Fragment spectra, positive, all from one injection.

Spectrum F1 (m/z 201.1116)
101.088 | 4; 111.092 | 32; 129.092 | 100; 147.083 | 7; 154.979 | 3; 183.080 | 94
Tentative composition C10H17O4+. A better scan would help confirm this. Some main peaks are unassigned, so the spectrum may be mixed. RT = 455 s

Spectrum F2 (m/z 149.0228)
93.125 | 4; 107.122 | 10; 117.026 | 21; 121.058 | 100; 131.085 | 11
Tentative composition C8H5O3+. A better scan would help confirm this. Some main peaks are unassigned, so the spectrum may be mixed. RT = 456 s

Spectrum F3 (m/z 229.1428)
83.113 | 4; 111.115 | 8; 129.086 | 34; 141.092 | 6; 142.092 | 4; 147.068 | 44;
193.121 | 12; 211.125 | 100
Tentative composition C12H21O4+. Some main peaks are unassigned, so the spectrum may be mixed. RT = 456 s

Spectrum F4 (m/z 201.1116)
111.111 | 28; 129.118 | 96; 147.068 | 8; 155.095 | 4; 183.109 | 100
Tentative composition C10H17O4+. A better scan would help confirm this. Some main peaks are unassigned, so the spectrum may be mixed. RT = 457 s

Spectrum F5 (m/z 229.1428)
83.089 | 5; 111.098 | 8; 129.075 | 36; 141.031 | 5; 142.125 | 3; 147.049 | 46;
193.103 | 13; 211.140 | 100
The ion is C12H21O4+. A better scan would help confirm this. Some main peaks are unassigned, so the spectrum may be mixed. RT = 458 s

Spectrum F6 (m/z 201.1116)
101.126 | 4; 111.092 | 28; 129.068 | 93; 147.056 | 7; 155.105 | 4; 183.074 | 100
Tentative composition C10H17O4+. A better scan would help confirm this. Some main peaks are unassigned, so the spectrum may be mixed. RT = 458 s

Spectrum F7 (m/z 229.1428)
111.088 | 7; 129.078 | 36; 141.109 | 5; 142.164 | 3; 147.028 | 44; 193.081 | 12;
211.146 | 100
The ion is C12H21O4+. A better scan would help confirm this. Some main peaks are unassigned, so the spectrum may be mixed. RT = 459 s

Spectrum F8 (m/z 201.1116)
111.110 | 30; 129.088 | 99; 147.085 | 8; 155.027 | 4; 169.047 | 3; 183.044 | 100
Tentative composition C10H17O4+. A better scan would help confirm this. Some main peaks are unassigned, so the spectrum may be mixed. RT = 459 s

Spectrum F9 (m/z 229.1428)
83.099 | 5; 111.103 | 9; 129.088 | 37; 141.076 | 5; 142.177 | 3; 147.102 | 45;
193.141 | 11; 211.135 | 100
Tentative composition C12H21O4+. A better scan would help confirm this. RT = 460 s

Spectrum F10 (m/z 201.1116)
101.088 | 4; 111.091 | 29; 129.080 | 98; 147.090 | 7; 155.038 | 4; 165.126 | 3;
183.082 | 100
Tentative composition C10H17O4+. A better scan would help confirm this. Some main peaks are unassigned, so the spectrum may be mixed. RT = 460 s

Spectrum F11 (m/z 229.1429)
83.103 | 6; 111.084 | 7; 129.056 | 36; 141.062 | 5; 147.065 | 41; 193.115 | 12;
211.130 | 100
Tentative composition C12H21O4+. A better scan would help confirm this. RT = 461 s

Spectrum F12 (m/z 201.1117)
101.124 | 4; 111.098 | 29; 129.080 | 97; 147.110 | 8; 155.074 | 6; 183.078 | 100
Tentative composition C10H17O4+. A better scan would help confirm this. Some main peaks are unassigned, so the spectrum may be mixed. RT = 461 s

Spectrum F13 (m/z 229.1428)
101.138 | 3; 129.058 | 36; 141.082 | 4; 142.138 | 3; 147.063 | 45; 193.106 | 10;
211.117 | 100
The ion is C12H21O4+. A better scan would help confirm this. Some main peaks are unassigned, so the spectrum may be mixed. RT = 462 s

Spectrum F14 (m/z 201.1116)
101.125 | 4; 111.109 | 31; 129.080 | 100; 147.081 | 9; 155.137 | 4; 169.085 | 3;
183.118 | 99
Tentative composition C10H17O4+. A better scan would help confirm this. Some main peaks are unassigned, so the spectrum may be mixed. RT = 463 s

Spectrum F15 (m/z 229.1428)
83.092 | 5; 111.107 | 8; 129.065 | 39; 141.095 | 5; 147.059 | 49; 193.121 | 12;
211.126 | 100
Tentative composition C12H21O4+. A better scan would help confirm this. Some main peaks are unassigned, so the spectrum may be mixed. RT = 463 s

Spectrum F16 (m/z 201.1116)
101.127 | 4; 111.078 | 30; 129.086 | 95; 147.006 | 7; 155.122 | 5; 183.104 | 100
Tentative composition C10H17O4+. A better scan would help confirm this. Some main peaks are unassigned, so the spectrum may be mixed. RT = 464 s

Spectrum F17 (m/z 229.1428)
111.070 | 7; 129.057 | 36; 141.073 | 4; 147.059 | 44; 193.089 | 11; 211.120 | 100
The ion is C12H21O4+. A better scan would help confirm this. Some main peaks are unassigned, so the spectrum may be mixed. RT = 465 s

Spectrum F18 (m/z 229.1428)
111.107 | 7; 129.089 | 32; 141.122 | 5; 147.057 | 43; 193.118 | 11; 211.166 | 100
The ion is C12H21O4+. A better scan would help confirm this. Some main peaks are unassigned, so the spectrum may be mixed. RT = 466 s

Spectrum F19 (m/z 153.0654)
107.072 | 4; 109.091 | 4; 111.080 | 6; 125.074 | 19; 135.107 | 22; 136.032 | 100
Tentative composition C7H9N2O2+. A better scan would help confirm this. Some main peaks are unassigned, so the spectrum may be mixed. RT = 466 s

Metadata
Organism: Homo sapiens
Mass spectrometer: LTQ Orbitrap Velos (Thermo Scientific)
Preparation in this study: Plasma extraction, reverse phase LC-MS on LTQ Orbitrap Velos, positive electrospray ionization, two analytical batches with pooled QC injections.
Material: maternal plasma
Dataset: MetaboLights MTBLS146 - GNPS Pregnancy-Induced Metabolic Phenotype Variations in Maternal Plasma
